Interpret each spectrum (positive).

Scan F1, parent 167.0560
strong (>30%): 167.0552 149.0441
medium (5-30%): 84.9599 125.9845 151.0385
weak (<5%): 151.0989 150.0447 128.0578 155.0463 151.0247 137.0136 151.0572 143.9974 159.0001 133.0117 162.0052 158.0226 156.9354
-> Ion formula probably C5H11O6+. This scan alone may not settle the call. RT = 2.4 min

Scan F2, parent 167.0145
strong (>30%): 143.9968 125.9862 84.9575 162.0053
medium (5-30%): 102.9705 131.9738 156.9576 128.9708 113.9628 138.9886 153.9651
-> Likely manganese adduct ion: MnC6H10NO+. RT = 14.9 min

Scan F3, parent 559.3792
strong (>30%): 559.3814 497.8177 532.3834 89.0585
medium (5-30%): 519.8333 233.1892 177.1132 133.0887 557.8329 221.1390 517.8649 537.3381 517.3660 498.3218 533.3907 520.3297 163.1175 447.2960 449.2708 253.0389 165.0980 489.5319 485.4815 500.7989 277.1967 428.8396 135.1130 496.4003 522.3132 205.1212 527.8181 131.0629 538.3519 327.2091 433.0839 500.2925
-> Ion formula probably C30H55O9+. This scan alone may not settle the call. RT = 10.9 min

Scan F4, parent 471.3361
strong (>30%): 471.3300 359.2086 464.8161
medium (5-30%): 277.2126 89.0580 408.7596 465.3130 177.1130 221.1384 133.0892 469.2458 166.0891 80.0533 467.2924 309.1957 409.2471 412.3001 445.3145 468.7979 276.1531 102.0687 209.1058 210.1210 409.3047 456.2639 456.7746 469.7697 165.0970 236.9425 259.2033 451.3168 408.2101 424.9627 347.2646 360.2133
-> Ion formula probably C26H47O7+. This scan alone may not settle the call. RT = 11.3 min

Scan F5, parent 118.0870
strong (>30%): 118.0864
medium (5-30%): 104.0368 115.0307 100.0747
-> Ion formula probably C5H12NO2+. RT = 3.8 min

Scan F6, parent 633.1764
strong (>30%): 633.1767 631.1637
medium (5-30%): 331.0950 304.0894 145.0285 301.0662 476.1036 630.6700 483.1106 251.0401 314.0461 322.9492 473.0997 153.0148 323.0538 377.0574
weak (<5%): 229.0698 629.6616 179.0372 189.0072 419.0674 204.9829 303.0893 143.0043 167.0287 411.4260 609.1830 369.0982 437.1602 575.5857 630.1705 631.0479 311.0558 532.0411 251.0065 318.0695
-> Ion formula probably C28H34NaO15+. RT = 2.8 min.
Assigned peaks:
m/z 145.0285 C9H5O2+
m/z 153.0148 C5H6NaO4+
m/z 204.9829 C2H5O11+
m/z 229.0698 C10H13O6+
m/z 251.0401 C8H11O9+
m/z 303.0893 C9H19O11+
m/z 377.0574 C10H17O15+
m/z 473.0997 C21H22NaO11+ loss of C7H12O4
m/z 609.1830 C28H33O15+ loss of HNa
m/z 633.1767 C28H34NaO15+ precursor

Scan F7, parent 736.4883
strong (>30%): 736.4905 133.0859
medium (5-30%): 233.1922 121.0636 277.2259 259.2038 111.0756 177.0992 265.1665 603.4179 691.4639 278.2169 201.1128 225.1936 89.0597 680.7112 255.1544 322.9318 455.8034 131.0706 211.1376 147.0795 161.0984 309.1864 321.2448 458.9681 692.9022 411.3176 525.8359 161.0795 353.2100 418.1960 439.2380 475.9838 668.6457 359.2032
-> Mass differences fit CH3NO to 691.4639. Fragments with one fitting formula: 89.0597 C4H9O2+. Commonly read as 89.0597 (polyethylene glycol unit), though other structures fit. RT = 8.3 min

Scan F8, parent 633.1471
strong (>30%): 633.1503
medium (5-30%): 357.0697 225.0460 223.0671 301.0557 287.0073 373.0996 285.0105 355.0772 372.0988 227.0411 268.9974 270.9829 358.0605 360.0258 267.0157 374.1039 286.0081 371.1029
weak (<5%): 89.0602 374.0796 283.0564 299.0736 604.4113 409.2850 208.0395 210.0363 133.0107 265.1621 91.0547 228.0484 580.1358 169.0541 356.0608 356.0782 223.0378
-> Fragments with one fitting formula: 91.0547 C7H7+, 89.0602 C4H9O2+. Commonly read as 89.0602 (polyethylene glycol unit), though other structures fit. RT = 11.3 min

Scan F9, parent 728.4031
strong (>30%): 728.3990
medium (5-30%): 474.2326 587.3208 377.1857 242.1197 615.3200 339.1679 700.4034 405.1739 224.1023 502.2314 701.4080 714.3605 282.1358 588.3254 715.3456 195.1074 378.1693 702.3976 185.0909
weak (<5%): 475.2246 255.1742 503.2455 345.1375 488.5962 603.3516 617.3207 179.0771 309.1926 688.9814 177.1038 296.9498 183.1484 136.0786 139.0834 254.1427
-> Ion formula probably C36H54N7O9+. This scan alone may not settle the call. RT = 3.9 min.
Assigned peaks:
m/z 179.0771 C4H11N4O4+
m/z 183.1484 C10H19N2O+
m/z 185.0909 C8H13N2O3+
m/z 195.1074 C5H15N4O4+
m/z 224.1023 C10H14N3O3+
m/z 254.1427 C7H20N5O5+
m/z 282.1358 C15H16N5O+
m/z 502.2314 C24H32N5O7+
m/z 617.3207 C31H45N4O9+ loss of C5H9N3
m/z 700.4034 C35H54N7O8+ loss of CO
m/z 728.3990 C36H54N7O9+ precursor
Chance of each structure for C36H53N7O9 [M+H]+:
CC(C)CC1NC(=O)C(Cc2ccc(O)cc2)NC(=O)CNC(=O)C(CO)NC(=O)C2CCCN2C(=O)C2CCCN2C(=O)C(CC(C)C)NC1=O 0.25
not listed 0.75

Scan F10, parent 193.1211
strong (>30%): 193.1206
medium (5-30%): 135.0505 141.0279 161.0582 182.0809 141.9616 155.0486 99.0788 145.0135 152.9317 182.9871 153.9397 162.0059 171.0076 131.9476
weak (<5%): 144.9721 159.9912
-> Ion formula probably C10H18NaO2+. This ion alone may not settle the call. RT = 3.3 min

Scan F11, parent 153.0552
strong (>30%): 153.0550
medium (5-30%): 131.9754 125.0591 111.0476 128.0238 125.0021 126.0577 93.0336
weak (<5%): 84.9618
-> Likely formula C8H8O3 ([M+H]+, ion C8H9O3+). RT = 1.9 min

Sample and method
Organism or sample type: Citrus sinensis
Mass spectrometer: maXis 4G
Sample: material: leaf; extract: ethanol (100%)
Dataset: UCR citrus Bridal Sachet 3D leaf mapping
Keywords: citrus, orange, HLB, greening, leaf
